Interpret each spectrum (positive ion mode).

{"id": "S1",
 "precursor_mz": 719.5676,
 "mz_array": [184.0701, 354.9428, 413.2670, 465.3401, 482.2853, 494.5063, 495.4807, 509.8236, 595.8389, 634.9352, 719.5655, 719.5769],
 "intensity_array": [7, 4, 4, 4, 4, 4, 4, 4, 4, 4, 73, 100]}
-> Ion formula probably C39H80N2O7P+. This scan alone may not settle the call. tR 415 s.

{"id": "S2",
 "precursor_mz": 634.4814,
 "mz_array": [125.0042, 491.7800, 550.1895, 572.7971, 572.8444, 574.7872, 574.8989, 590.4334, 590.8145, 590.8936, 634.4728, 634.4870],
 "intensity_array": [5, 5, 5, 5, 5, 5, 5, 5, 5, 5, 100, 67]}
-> Ion formula probably C34H69NO7P+. tR 424 s.

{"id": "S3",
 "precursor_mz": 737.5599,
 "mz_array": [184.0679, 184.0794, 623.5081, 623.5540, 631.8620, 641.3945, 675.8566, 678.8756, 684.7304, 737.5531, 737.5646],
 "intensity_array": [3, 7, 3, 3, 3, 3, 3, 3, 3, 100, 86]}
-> Ion formula probably C42H78N2O6P+. tR 432 s.

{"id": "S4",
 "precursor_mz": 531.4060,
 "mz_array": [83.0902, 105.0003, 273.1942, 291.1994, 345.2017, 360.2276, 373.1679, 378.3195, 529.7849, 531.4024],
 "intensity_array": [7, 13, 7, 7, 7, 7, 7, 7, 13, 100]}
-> Ion formula probably C30H59O5S+. This scan alone may not settle the call. tR 436 s.

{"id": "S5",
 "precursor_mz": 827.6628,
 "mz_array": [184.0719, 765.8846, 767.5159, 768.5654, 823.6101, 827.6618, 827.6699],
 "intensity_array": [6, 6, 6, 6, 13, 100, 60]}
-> Ion formula probably C47H92N2O7P+. tR 741 s.

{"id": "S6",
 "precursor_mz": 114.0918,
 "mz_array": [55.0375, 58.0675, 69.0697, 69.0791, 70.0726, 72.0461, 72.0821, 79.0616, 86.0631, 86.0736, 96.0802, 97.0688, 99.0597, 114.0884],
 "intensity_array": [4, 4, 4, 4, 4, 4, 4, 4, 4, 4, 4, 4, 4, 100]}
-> Ion formula probably C6H12NO+. This scan alone may not settle the call. tR 1090 s.

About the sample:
Organism: Homo sapiens
Preparation in this study: Plasma lipid extraction; UPLC (ACQUITY H-Class) coupled to TripleTOF 5600 mass spectrometer.
Sample: material: plasma; clinical group: healthy control
Project: Comparable plasma lipid changes in patients with high-grade cervical intraepithelial neoplasia and patients with cervical cancer
Tags: Cervical cancer, Lipid metabolism
